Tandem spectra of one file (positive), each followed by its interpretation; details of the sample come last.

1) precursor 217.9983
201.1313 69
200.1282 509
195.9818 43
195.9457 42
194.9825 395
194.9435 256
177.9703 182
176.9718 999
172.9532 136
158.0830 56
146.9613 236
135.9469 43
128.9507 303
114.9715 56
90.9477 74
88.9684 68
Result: Likely inorganic or metal-containing ion. (p = 0.80). RT = 1.0 min

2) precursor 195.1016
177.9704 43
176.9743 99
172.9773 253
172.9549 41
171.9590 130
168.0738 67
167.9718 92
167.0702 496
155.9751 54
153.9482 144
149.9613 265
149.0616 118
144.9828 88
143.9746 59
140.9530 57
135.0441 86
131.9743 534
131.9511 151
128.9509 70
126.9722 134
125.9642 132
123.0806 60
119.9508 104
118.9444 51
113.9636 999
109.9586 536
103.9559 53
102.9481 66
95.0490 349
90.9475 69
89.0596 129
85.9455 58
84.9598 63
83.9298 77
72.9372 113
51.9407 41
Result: Ion C11H15O3+, likely [M+H]+ of C11H14O3; structure open. Much of the strong signal is not assigned to this ion. RT = 1.0 min

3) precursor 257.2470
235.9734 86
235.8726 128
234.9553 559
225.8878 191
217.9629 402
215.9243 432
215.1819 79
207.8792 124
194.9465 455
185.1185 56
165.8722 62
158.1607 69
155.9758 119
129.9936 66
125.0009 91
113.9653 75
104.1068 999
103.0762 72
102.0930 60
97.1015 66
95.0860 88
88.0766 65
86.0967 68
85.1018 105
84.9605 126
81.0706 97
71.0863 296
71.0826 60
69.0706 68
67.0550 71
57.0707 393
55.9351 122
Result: Ion C16H33O2+, likely [M+H]+ of C16H32O2; structure open. Much of the strong signal is not assigned to this ion. RT = 1.0 min

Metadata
Mass spectrometer: Q Exactive
Preparation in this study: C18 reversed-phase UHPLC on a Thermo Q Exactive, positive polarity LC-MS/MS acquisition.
Method: C18 RP-UHPLC, positive mode, Q Exactive
Run type: pooled QC
Title: ONR HumanStudy
Accession: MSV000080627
